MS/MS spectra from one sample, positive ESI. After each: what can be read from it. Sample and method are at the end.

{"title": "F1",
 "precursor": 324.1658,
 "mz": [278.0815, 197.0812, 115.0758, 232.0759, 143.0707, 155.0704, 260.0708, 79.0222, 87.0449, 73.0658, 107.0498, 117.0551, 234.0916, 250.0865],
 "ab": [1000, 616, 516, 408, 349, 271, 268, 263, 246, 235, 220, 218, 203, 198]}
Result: Low-mass fragments fit 117.0551 C5H9O3+, 115.0758 C6H11O2+, 107.0498 C7H7O+, 87.0449 C4H7O2+. Formula: undetermined. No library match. RT 2.9 min.

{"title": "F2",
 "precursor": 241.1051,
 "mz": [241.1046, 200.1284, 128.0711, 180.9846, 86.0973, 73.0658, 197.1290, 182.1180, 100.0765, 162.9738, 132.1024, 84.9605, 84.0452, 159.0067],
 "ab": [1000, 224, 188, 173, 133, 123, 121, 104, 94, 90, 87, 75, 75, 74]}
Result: Low-mass fragments fit 132.1024 C6H14NO2+, 100.0765 C5H10NO+, 86.0973 C5H12N+, 84.0452 C4H6NO+. Commonly read as 86.0973 (leucine or isoleucine immonium), 84.0452 (glutamate or glutamine fragment), though other structures fit. Formula: undetermined. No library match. RT 2.9 min.

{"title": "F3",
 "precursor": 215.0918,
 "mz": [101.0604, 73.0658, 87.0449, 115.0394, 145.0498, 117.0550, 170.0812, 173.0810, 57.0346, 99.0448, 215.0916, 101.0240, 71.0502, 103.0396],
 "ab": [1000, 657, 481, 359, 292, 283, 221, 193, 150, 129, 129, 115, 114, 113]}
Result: Best ion formula, uncertain: C10H15O5+. Possibly formed in the source. Confidence 0.68. RT 2.9 min.
Fragment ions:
- 57.0346 C3H5O+
- 71.0502 C4H7O+
- 73.0658 C4H9O+
- 87.0449 C4H7O2+
- 99.0448 C5H7O2+
- 101.0240 C4H5O3+
- 101.0604 C5H9O2+
- 103.0396 C4H7O3+
- 115.0394 C5H7O3+
- 117.0550 C5H9O3+ loss of C5H6O2
- 145.0498 C6H9O4+ loss of C4H6O
- 173.0810 C8H13O4+ loss of C2H2O
- 215.0916 C10H15O5+ (precursor)

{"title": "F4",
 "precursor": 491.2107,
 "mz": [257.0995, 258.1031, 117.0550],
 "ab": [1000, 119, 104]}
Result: Low-mass fragments fit 117.0550 C5H9O3+. Candidate ion formulas, none certain: C27H31N4O3S+ 0.18. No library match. RT 3.0 min.

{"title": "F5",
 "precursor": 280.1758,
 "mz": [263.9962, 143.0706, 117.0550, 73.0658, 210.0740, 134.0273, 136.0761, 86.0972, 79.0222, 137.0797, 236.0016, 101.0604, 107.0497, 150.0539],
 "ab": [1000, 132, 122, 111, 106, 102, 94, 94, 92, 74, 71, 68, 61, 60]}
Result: Best ion formula, uncertain: C12H26NO6+. A better scan would help confirm this. Some main peaks are unassigned, so the spectrum may be mixed. RT 3.0 min.

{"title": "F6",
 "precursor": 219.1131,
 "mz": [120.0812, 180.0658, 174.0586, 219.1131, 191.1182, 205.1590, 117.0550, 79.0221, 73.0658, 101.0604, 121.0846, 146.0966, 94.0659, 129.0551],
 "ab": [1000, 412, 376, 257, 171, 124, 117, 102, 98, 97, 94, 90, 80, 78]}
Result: Likely formula C12H14N2O2 ([M+H]+, ion C12H15N2O2+). Confidence 0.84. RT 3.0 min.
Fragment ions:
- 73.0658 C4H9O+
- 94.0659 C6H8N+
- 101.0604 C5H9O2+
- 120.0812 C8H10N+ loss of C4H5NO2
- 146.0966 C10H12N+ loss of C2H3NO2
- 191.1182 C11H15N2O+ loss of CO
- 219.1131 C12H15N2O2+ (precursor)

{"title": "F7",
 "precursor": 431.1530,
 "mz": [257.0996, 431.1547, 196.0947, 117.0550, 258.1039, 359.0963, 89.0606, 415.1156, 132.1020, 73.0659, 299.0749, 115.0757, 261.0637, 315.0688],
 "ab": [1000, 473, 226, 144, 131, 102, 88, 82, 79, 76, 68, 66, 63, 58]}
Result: Low-mass fragments fit 117.0550 C5H9O3+, 115.0757 C6H11O2+, 89.0606 C4H9O2+. Formula: undetermined. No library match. RT 3.0 min.

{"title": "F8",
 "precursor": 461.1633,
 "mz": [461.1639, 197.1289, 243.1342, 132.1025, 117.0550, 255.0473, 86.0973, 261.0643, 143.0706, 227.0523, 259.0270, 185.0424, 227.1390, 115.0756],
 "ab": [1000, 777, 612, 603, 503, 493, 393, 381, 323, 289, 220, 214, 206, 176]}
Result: Low-mass fragments fit 132.1025 C6H14NO2+, 117.0550 C5H9O3+, 115.0756 C6H11O2+, 86.0973 C5H12N+. Commonly read as 86.0973 (leucine or isoleucine immonium), though other structures fit. Formula: undetermined. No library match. RT 3.0 min.

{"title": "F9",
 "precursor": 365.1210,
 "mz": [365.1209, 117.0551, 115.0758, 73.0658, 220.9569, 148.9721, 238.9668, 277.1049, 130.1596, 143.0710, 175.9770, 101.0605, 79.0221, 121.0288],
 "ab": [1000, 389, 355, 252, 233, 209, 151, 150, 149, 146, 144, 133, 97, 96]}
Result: Best ion formula, uncertain: C16H22NaO8+. A better scan would help confirm this. Confidence 0.79. RT 3.0 min.
Fragment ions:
- 73.0658 C4H9O+
- 101.0605 C5H9O2+
- 115.0758 C6H11O2+
- 117.0551 C5H9O3+
- 121.0288 C7H5O2+
- 148.9721 C3HO7+
- 277.1049 C13H18NaO5+ loss of C3H4O3
- 365.1209 C16H22NaO8+ (precursor)

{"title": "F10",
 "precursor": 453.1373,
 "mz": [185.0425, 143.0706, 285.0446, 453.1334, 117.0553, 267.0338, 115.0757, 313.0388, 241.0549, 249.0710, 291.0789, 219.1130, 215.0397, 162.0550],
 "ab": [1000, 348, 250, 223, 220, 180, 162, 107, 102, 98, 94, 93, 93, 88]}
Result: Best ion formula, uncertain: C19H26NaO11+. A better scan would help confirm this. Confidence 0.69. RT 3.0 min.
Fragment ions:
- 115.0757 C6H11O2+
- 117.0553 C5H9O3+
- 185.0425 C6H10NaO5+
- 215.0397 C5H11O9+
- 241.0549 C7H13O9+
- 267.0338 C6H12NaO10+
- 453.1334 C19H26NaO11+ (precursor)

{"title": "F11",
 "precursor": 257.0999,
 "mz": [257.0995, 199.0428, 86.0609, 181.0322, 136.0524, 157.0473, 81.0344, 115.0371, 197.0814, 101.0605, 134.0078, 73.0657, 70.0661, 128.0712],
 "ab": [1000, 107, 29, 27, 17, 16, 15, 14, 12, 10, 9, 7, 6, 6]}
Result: Ion formula C10H18NaO6+; adduct and structure open. Another ion of the same compound would help confirm this. RT 3.1 min.

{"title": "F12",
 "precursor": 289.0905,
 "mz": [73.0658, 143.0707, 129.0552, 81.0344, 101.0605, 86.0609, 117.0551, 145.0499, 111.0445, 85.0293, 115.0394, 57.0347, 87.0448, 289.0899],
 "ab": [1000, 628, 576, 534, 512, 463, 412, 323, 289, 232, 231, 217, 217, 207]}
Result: Low-mass fragments fit 129.0552 C6H9O3+, 117.0551 C5H9O3+, 115.0394 C5H7O3+, 111.0445 C6H7O2+, 101.0605 C5H9O2+, 87.0448 C4H7O2+, 86.0609 C4H8NO+, 85.0293 C4H5O2+, 81.0344 C5H5O+. Formula: undetermined. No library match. RT 3.2 min.

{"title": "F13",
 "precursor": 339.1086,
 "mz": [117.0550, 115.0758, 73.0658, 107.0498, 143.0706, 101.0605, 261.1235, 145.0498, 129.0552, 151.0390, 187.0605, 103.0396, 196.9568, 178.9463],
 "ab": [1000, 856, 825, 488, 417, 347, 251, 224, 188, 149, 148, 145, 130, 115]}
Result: Low-mass fragments fit 129.0552 C6H9O3+, 117.0550 C5H9O3+, 115.0758 C6H11O2+, 107.0498 C7H7O+, 103.0396 C4H7O3+, 101.0605 C5H9O2+. Formula: undetermined. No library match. RT 3.2 min.

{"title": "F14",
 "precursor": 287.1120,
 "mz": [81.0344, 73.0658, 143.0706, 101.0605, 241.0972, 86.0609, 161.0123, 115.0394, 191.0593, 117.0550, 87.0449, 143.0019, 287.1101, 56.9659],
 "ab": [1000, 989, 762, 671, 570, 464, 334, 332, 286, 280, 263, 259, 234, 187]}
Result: Low-mass fragments fit 117.0550 C5H9O3+, 115.0394 C5H7O3+, 101.0605 C5H9O2+, 87.0449 C4H7O2+, 86.0609 C4H8NO+, 81.0344 C5H5O+. Formula: undetermined. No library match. RT 3.2 min.

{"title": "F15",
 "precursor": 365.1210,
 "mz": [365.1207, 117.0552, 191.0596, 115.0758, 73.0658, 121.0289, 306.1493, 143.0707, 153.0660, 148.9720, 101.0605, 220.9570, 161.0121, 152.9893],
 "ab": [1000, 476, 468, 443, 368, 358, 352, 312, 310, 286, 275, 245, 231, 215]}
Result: Best ion formula, uncertain: C16H22NaO8+. A better scan would help confirm this. RT 3.2 min.

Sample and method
Species: Fusarium fujikuroi
MS platform: Q Exactive
Study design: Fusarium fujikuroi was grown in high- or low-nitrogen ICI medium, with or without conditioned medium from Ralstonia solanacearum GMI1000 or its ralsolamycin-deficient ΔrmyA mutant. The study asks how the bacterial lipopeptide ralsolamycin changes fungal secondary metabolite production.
Sample metadata: treatment: unconditioned medium control; medium: high-nitrogen ICI medium (60 mM NH4NO3); material: culture extract
Project: Fusarium
Repository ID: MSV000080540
